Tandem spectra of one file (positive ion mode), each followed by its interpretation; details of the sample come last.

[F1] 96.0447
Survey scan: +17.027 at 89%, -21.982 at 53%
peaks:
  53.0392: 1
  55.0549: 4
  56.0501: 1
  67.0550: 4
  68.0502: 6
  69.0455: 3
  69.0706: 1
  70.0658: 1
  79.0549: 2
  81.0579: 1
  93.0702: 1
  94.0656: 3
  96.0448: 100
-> Tentative composition C5H6NO+. The call may need more than this one scan. It comes off at 2.9 min. CE 30.

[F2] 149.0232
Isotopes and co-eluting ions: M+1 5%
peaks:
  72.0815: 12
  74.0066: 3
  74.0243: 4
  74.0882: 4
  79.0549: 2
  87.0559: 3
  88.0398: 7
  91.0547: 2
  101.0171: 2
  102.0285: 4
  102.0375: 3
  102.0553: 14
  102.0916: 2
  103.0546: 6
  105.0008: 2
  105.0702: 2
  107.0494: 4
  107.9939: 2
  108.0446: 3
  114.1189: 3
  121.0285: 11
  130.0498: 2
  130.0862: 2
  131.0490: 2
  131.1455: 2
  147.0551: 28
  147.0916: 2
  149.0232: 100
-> Tentative composition C8H5O3+. It comes off at 2.9 min. CE 30.

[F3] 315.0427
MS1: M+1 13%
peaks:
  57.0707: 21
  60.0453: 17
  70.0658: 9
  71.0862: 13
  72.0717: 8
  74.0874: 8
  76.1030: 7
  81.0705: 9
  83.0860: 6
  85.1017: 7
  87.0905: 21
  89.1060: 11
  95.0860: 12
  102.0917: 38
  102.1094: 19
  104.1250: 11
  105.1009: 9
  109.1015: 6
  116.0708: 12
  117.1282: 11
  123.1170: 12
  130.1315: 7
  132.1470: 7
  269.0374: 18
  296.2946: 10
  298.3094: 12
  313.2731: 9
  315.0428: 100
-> Mass differences fit CH2O2 to 269.0374. By mass alone: 109.1015 C8H13+, 102.0917 C5H12NO+, 95.0860 C7H11+, 85.1017 C6H13+, 83.0860 C6H11+, 81.0705 C6H9+, 71.0862 C5H11+, 70.0658 C4H8N+, 60.0453 C2H6NO+, 57.0707 C4H9+. It comes off at 2.9 min. CE 30.

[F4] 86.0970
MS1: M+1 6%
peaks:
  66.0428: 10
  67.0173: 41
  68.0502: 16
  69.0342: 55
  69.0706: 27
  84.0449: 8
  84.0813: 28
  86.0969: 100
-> Tentative composition C5H12N+. It comes off at 3.0 min. CE 30.

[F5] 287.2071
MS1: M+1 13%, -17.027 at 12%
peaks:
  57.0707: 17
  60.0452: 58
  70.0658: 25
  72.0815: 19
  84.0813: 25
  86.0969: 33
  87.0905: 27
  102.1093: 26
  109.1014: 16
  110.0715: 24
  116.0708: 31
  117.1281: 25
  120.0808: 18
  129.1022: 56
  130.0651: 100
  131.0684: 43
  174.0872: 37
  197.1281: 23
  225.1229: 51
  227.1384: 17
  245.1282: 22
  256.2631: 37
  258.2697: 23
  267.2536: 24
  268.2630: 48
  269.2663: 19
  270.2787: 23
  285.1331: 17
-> Tentative composition C13H27N4O3+. The call may need more than this one scan. It comes off at 3.0 min. CE 30.
Peak assignments: 57.0707 = C4H9+ | 60.0452 = C2H6NO+ | 70.0658 = C4H8N+ | 72.0815 = C4H10N+ | 84.0813 = C5H10N+ | 86.0969 = C5H12N+ | 109.1014 = C8H13+ | 110.0715 = C5H8N3+ | 116.0708 = C5H10NO2+ | 117.1281 = C7H17O+ | 120.0808 = C8H10N+ | 129.1022 = C6H13N2O+ | 130.0651 = C9H8N+ | 174.0872 = C6H12N3O3+ | 197.1281 = C10H17N2O2+ | 227.1384 = C11H19N2O3+

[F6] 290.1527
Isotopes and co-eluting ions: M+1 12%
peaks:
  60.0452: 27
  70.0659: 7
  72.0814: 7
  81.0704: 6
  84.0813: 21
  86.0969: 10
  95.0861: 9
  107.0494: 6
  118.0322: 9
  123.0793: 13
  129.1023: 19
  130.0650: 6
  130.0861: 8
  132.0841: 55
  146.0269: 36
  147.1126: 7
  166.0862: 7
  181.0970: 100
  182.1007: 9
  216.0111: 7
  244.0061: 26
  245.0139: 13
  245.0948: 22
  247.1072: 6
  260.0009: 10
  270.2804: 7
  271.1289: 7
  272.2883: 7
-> Candidate ion formulas, none certain: C12H24N3O3S+ (80% of fragment height). Mass differences fit C2H7N to 245.0948. By mass alone: 147.1126 C6H15N2O2+, 130.0650 C9H8N+, 95.0861 C7H11+, 86.0969 C5H12N+, 84.0813 C5H10N+, 81.0704 C6H9+, 72.0814 C4H10N+, 70.0659 C4H8N+, 60.0452 C2H6NO+. It comes off at 3.0 min. CE 30.

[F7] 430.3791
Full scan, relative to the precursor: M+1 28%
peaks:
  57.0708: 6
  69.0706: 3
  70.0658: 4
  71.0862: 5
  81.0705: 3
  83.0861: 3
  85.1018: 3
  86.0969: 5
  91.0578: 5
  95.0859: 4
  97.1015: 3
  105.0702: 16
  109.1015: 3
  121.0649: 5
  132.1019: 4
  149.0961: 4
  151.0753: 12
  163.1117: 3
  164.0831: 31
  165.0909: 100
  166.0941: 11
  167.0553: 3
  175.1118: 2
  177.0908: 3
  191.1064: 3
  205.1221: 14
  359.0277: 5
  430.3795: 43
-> Candidate ion formulas, none certain: C27H48N3O+ (77% of fragment height); C25H53NO2P+ (87% of fragment height). The first would be C27H47N3O as [M+H]+. Assuming C27H48N3O+: main product ions: 164.0831 C8H10N3O+, 121.0649 C8H9O+, 105.0702 C8H9+, 95.0859 C7H11+, 86.0969 C5H12N+, 71.0862 C5H11+, 57.0708 C4H9+. It comes off at 3.0 min. CE 30.

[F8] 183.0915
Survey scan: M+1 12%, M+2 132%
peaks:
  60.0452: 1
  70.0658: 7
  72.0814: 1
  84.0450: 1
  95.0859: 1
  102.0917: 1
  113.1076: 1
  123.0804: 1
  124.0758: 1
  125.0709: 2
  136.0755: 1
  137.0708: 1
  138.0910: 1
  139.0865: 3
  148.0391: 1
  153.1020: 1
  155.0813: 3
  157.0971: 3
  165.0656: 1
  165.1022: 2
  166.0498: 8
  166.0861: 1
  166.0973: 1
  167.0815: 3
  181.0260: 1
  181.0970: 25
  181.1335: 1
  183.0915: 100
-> No confident match or formula. It comes off at 3.0 min. CE 30.

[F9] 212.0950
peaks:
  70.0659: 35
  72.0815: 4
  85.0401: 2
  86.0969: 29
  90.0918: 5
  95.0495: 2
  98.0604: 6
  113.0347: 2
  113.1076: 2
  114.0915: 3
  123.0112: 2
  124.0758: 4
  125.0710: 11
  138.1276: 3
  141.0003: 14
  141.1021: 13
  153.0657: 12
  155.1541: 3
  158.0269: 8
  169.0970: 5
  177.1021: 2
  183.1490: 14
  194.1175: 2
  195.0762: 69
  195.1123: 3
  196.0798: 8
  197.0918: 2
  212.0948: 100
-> Tentative composition C7H18NO4S+. The call may need more than this one scan. The spectrum may be mixed. It comes off at 3.1 min. CE 30.

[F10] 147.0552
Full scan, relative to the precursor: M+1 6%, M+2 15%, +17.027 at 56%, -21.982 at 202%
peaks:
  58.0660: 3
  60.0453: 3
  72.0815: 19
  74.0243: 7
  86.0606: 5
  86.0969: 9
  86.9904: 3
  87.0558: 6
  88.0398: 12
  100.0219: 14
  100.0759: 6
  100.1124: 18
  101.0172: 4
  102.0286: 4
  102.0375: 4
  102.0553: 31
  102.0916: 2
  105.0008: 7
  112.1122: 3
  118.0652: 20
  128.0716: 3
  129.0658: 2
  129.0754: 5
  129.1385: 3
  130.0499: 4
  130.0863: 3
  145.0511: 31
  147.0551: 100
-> By mass alone: 74.0243 C2H4NO2+, 72.0815 C4H10N+. It comes off at 3.1 min. CE 30.

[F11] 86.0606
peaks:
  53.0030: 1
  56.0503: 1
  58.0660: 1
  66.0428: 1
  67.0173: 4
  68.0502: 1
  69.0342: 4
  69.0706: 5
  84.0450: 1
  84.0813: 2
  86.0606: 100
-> C4H8NO+; most likely C4H7NO as [M+H]+. No structure assigned. The spectrum may be mixed. It comes off at 3.2 min. CE 30.

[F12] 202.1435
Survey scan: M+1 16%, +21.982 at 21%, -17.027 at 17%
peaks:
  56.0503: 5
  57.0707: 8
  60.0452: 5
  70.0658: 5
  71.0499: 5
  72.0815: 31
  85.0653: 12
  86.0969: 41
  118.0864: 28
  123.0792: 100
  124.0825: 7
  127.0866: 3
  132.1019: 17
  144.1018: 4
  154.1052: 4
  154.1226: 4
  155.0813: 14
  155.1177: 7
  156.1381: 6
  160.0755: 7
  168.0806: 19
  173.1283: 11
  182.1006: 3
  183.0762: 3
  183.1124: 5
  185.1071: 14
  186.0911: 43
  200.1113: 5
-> C10H20NO3+; most likely C10H19NO3 as [M+H]+. No structure assigned. It comes off at 3.2 min. CE 30.

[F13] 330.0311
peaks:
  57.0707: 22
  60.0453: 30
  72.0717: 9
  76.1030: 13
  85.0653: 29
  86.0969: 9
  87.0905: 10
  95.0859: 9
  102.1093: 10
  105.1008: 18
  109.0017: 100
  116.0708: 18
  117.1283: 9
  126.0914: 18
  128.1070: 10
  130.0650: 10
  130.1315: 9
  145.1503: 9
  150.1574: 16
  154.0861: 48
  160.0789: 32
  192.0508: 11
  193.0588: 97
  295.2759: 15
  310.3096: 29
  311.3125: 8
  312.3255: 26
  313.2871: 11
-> By mass alone: 117.1283 C7H17O+, 116.0708 C5H10NO2+, 95.0859 C7H11+, 86.0969 C5H12N+, 85.0653 C5H9O+, 60.0453 C2H6NO+, 57.0707 C4H9+. The spectrum may be mixed. It comes off at 3.3 min. CE 30.

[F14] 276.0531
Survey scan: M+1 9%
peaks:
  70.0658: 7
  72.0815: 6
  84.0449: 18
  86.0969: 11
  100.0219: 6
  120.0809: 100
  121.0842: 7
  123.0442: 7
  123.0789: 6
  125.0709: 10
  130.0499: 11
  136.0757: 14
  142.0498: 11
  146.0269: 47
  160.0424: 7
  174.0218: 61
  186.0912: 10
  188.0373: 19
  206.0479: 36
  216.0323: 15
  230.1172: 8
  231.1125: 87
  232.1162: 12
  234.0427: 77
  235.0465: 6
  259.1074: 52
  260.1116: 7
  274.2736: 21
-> Mass differences fit C2H2O to 234.0427, C2H4O2 to 216.0323. By mass alone: 142.0498 C6H8NO3+, 130.0499 C5H8NO3+, 120.0809 C8H10N+, 86.0969 C5H12N+, 84.0449 C4H6NO+, 72.0815 C4H10N+, 70.0658 C4H8N+. It comes off at 3.3 min. CE 30.

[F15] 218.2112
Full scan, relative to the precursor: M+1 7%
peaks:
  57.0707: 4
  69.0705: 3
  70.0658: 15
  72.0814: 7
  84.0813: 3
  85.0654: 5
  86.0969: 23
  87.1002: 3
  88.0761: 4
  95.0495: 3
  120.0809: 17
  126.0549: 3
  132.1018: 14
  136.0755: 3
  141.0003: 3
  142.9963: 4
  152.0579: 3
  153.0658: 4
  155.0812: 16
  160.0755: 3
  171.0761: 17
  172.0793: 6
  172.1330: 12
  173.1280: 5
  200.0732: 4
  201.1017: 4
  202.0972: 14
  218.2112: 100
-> C12H28NO2+; most likely C12H27NO2 as [M+H]+. No structure assigned. It comes off at 3.3 min. CE 30.

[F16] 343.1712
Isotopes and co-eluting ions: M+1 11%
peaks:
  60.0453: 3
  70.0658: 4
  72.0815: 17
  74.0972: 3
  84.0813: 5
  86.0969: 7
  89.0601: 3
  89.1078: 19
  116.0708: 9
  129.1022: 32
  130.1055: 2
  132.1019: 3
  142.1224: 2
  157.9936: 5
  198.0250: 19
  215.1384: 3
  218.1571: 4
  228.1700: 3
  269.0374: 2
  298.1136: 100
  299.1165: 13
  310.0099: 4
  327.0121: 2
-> Mass differences fit C2H7N to 298.1136. By mass alone: 116.0708 C5H10NO2+, 89.1078 C4H13N2+, 86.0969 C5H12N+, 72.0815 C4H10N+. It comes off at 3.3 min. CE 30.

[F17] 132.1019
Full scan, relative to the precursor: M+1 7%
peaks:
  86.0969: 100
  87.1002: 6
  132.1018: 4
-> C6H14NO2+; most likely C6H13NO2 as [M+H]+. No structure assigned. It comes off at 3.3 min. CE 30.
Possible structures for C6H13NO2 [M+H]+ (probability): Leucine, CC(C)CC(N)C(=O)O (0.18) | Isoleucine, CCC(C)C(N)C(=O)O (0.06) | other (0.76)
Peak assignments: 86.0969 = C5H12N+ | 132.1018 = C6H14NO2+ precursor

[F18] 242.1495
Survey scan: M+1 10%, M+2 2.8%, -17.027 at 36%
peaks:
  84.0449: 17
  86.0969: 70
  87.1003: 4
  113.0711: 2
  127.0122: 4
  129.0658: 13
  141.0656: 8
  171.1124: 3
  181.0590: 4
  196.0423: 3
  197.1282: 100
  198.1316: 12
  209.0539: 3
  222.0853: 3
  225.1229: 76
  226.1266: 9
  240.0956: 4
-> [M+H]+ of C11H19N3O3; a weak lead is CC(C)CC1NC(=O)C(CCC(N)=O)NC1=O or something close to it. Likely class: Carboxylic acids and derivatives. It comes off at 3.3 min. CE 30.
Possible structures for C11H19N3O3 [M+H]+ (probability): CC(C)CC1NC(=O)C(CCC(N)=O)NC1=O (0.62) | 3-(5-butan-2-yl-3,6-dioxopiperazin-2-yl)propanamide, CCC(C)C1NC(=O)C(CCC(N)=O)NC1=O (in silico) (0.03) | other (0.35)
Peak assignments: 84.0449 = C4H6NO+ | 86.0969 = C5H12N+ | 129.0658 = C5H9N2O2+ | 141.0656 = C6H9N2O2+ | 197.1282 = C10H17N2O2+ | 225.1229 = C11H17N2O3+

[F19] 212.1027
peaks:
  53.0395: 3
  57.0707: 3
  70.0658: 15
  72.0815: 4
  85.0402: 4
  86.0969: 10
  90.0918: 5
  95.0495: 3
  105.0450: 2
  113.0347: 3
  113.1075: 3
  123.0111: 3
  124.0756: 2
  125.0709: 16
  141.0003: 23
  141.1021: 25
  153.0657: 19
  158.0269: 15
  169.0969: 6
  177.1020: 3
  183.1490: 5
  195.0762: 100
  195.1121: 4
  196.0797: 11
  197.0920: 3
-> Candidate ion formulas, none certain: C9H14N3O3+ (72% of fragment height). The first would be C9H13N3O3 as [M+H]+. Assuming C9H14N3O3+: fragment formulas: 195.0762 C9H11N2O3+, 169.0969 C8H13N2O2+, 153.0657 C7H9N2O2+, 141.1021 C7H13N2O+, 125.0709 C6H9N2O+, 86.0969 C5H12N+, 72.0815 C4H10N+, 70.0658 C4H8N+. Mass differences fit NH3 to 195.0762. The spectrum may be mixed. It comes off at 3.3 min. CE 30.

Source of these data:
Species: Mus musculus gut microbiota
Acquired on: Thermo Q Exactive Orbitrap
Dose: 4 g/L
Method: HILIC positive mode
Time: 24 h
Treatment: 13C-cellulose
Material: culture medium of fecal microbiota
This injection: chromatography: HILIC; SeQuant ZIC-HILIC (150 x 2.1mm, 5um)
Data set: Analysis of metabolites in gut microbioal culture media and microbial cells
